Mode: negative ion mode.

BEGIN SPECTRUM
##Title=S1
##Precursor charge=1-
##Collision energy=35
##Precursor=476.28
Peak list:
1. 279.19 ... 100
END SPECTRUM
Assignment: Likely the lipid LPE 18:2 (C23H44NO7P, [M-H]-). A better scan would help confirm this. (p = 0.73). It comes off at 2430 s.

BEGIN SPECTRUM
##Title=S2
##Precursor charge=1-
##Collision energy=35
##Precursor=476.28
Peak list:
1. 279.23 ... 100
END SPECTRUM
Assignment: Likely the lipid LPE 18:2 (C23H44NO7P, [M-H]-). A better scan would help confirm this. (p = 0.73). It comes off at 2436 s.

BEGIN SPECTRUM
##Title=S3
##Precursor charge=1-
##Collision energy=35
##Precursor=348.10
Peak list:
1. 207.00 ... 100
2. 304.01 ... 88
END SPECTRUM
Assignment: [M-H]- of C16H19N3O4S; probably Ampicillin, CC1(C)SC2C(NC(=O)C(N)c3ccccc3)C(=O)N2C1C(=O)O or a near isomer. A better scan would help confirm this. (p = 0.75). It comes off at 2426 s.
Candidates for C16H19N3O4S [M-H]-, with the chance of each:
  Ampicillin, CC1(C)SC2C(NC(=O)C(N)c3ccccc3)C(=O)N2C1C(=O)O: 16%
  Penicillin T, CC1(C)SC2C(NC(=O)Cc3ccc(N)cc3)C(=O)N2C1C(=O)O: 3%
  something else: 81%

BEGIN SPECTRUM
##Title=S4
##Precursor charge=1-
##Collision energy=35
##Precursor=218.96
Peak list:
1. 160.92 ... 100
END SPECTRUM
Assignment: Composition C8H5Cl2O3-; not identified further. A better scan would help confirm this. It comes off at 2422 s.

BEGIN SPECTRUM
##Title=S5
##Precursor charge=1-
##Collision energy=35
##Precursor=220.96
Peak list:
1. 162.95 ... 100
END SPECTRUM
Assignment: Composition C8H5Cl2O3-; not identified further. What was isolated is the M+2 isotope of that ion. It comes off at 2424 s.

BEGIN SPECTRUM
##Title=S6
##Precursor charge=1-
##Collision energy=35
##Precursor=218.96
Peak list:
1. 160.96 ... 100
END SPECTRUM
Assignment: Composition C8H5Cl2O3-; not identified further. Likely class: Benzene and substituted derivatives. (p = 0.99). It comes off at 2439 s.

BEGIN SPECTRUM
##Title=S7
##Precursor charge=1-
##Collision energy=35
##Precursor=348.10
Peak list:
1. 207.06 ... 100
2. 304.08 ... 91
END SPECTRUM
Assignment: [M-H]- of C16H19N3O4S; probably Ampicillin, CC1(C)SC2C(NC(=O)C(N)c3ccccc3)C(=O)N2C1C(=O)O or a near isomer. (p = 0.81). It comes off at 2427 s.
Candidates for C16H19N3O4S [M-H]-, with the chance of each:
  Ampicillin, CC1(C)SC2C(NC(=O)C(N)c3ccccc3)C(=O)N2C1C(=O)O: 11%
  Penicillin T, CC1(C)SC2C(NC(=O)Cc3ccc(N)cc3)C(=O)N2C1C(=O)O: 4%
  something else: 85%

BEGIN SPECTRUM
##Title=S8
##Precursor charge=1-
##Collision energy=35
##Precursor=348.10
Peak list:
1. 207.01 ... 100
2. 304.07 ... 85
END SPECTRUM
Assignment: [M-H]- of C16H19N3O4S; probably Ampicillin, CC1(C)SC2C(NC(=O)C(N)c3ccccc3)C(=O)N2C1C(=O)O or a near isomer. A better scan would help confirm this. (p = 0.75). It comes off at 2423 s.
Candidates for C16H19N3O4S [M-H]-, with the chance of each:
  Ampicillin, CC1(C)SC2C(NC(=O)C(N)c3ccccc3)C(=O)N2C1C(=O)O: 16%
  Penicillin T, CC1(C)SC2C(NC(=O)Cc3ccc(N)cc3)C(=O)N2C1C(=O)O: 3%
  something else: 81%

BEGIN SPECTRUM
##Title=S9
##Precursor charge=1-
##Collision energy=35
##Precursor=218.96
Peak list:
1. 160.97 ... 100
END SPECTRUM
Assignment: Tentative composition C8H5Cl2O3-. It comes off at 2420 s.

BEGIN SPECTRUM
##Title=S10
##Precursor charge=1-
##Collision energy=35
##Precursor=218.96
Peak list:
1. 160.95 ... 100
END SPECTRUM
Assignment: Composition C8H5Cl2O3-; not identified further. A better scan would help confirm this. It comes off at 2436 s.

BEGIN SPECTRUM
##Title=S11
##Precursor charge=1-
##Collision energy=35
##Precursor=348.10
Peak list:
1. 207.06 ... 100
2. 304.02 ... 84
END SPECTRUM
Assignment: [M-H]- of C16H19N3O4S; a weak lead is Ampicillin, CC1(C)SC2C(NC(=O)C(N)c3ccccc3)C(=O)N2C1C(=O)O or something close to it. A better scan would help confirm this. (p = 0.56). It comes off at 2434 s.
Candidates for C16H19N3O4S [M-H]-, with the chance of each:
  Ampicillin, CC1(C)SC2C(NC(=O)C(N)c3ccccc3)C(=O)N2C1C(=O)O: 56%
  CC1(C)SC2CN(NC(=O)Cc3ccccc3)C(=O)N2C1C(=O)O: 6%
  Penicillin T, CC1(C)SC2C(NC(=O)Cc3ccc(N)cc3)C(=O)N2C1C(=O)O: 6%
  cephradine, CC1=C(C(=O)O)N2C(=O)C(NC(=O)C(N)C3=CCC=CC3)C2SC1: 4%
  something else: 28%

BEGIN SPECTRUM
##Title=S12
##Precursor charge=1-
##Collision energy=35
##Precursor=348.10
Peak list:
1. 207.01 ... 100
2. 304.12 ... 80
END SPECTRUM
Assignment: [M-H]- of C16H19N3O4S; a weak lead is Ampicillin, CC1(C)SC2C(NC(=O)C(N)c3ccccc3)C(=O)N2C1C(=O)O or something close to it. A better scan would help confirm this. (p = 0.54). It comes off at 2418 s.
Candidates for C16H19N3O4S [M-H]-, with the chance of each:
  Ampicillin, CC1(C)SC2C(NC(=O)C(N)c3ccccc3)C(=O)N2C1C(=O)O: 54%
  Penicillin T, CC1(C)SC2C(NC(=O)Cc3ccc(N)cc3)C(=O)N2C1C(=O)O: 3%
  something else: 43%

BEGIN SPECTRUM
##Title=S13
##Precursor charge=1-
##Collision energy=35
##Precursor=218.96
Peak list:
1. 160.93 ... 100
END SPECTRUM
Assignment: Tentative composition C8H5Cl2O3-. It comes off at 2437 s.

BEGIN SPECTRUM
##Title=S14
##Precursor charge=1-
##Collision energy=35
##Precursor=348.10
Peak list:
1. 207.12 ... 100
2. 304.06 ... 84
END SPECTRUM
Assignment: Tentative composition C16H18N3O4S-. A better scan would help confirm this. It comes off at 2433 s.

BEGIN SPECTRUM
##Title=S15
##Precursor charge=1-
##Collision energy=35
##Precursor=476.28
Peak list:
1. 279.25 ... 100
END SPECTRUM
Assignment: Composition C23H43NO7P-; not identified further. A better scan would help confirm this. It comes off at 2429 s.

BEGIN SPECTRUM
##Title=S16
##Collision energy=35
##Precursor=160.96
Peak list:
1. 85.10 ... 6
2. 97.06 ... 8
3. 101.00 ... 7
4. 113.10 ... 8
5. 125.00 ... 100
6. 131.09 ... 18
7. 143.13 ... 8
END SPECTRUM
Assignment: Composition C6H3Cl2O-; not identified further. May be an in-source fragment. It comes off at 2424 s.

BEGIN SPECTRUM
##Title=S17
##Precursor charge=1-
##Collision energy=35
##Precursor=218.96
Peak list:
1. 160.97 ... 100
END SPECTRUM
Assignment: Tentative composition C8H5Cl2O3-. A better scan would help confirm this. It comes off at 2441 s.

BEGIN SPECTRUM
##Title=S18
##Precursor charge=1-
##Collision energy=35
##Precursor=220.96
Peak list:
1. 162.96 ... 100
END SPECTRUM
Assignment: Composition C8H5Cl2O3-; not identified further. What was isolated is the M+2 isotope of that ion. It comes off at 2422 s.

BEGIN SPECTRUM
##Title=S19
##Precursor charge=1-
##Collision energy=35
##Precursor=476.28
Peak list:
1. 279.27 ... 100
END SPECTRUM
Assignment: Composition C23H43NO7P-; not identified further. A better scan would help confirm this. It comes off at 2425 s.

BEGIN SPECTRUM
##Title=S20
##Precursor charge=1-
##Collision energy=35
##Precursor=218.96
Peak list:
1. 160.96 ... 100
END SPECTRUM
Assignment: Composition C8H5Cl2O3-; not identified further. It comes off at 2429 s.

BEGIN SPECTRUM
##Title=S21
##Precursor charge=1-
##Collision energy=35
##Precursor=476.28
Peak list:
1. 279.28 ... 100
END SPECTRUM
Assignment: Composition C23H43NO7P-; not identified further. A better scan would help confirm this. It comes off at 2432 s.

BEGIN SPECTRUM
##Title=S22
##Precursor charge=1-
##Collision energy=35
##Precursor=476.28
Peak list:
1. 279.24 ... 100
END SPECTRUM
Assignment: Composition C23H43NO7P-; not identified further. A better scan would help confirm this. It comes off at 2427 s.

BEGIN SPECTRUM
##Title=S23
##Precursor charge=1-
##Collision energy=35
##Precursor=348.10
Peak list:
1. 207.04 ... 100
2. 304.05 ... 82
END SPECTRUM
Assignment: [M-H]- of C16H19N3O4S; a weak lead is Ampicillin, CC1(C)SC2C(NC(=O)C(N)c3ccccc3)C(=O)N2C1C(=O)O or something close to it. A better scan would help confirm this. (p = 0.54). It comes off at 2420 s.
Candidates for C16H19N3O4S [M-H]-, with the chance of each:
  Ampicillin, CC1(C)SC2C(NC(=O)C(N)c3ccccc3)C(=O)N2C1C(=O)O: 54%
  Penicillin T, CC1(C)SC2C(NC(=O)Cc3ccc(N)cc3)C(=O)N2C1C(=O)O: 3%
  something else: 43%

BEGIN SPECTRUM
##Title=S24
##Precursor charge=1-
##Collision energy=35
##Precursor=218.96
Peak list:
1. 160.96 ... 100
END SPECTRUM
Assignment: Composition C8H5Cl2O3-; not identified further. It comes off at 2424 s.

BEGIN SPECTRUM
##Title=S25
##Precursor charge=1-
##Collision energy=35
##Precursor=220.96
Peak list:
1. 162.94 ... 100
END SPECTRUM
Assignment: Tentative composition C8H5Cl2O3-. What was isolated is the M+2 isotope of that ion. It comes off at 2419 s.

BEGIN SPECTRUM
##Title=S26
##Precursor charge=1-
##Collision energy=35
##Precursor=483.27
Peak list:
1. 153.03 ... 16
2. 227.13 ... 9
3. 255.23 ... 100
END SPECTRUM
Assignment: A weak lead: LPG 16:0, C22H45O9P, [M-H]-. A better scan would help confirm this. (p = 0.65). It comes off at 2440 s.

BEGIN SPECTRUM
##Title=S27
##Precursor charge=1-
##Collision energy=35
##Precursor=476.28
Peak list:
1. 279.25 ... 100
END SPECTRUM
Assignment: Composition C23H43NO7P-; not identified further. A better scan would help confirm this. It comes off at 2434 s.

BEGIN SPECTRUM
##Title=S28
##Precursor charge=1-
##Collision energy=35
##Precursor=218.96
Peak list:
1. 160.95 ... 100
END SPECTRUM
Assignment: Composition C8H5Cl2O3-; not identified further. A better scan would help confirm this. It comes off at 2431 s.

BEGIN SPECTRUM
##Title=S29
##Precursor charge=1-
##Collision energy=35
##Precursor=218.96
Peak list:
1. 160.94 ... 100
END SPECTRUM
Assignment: Composition C8H5Cl2O3-; not identified further. A better scan would help confirm this. It comes off at 2432 s.

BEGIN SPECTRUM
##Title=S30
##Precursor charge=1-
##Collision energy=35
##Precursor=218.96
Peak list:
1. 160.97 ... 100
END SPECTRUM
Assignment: Tentative composition C8H5Cl2O3-. It comes off at 2425 s.

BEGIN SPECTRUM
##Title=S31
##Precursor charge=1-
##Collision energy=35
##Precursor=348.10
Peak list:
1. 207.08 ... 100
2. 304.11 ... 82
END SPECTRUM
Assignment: Tentative composition C16H18N3O4S-. A better scan would help confirm this. It comes off at 2422 s.

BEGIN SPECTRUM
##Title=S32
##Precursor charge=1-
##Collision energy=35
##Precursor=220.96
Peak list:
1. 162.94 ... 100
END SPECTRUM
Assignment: Tentative composition C8H5Cl2O3-. What was isolated is the M+2 isotope of that ion. It comes off at 2420 s.

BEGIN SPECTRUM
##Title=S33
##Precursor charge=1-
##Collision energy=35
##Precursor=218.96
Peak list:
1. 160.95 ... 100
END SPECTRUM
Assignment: Tentative composition C8H5Cl2O3-. It comes off at 2434 s.

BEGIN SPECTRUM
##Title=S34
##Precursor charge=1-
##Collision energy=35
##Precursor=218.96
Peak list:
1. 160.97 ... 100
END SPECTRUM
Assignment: Tentative composition C8H5Cl2O3-. It comes off at 2427 s.

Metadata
Listed for the study as a whole: Jatropha curcas, blank sample
MS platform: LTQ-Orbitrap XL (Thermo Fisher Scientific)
This injection: isolate: KDRI2022_SE15_JC0002; dev stage: stage 2; tissue: fruit; organism: Jatropha curcas
Dataset: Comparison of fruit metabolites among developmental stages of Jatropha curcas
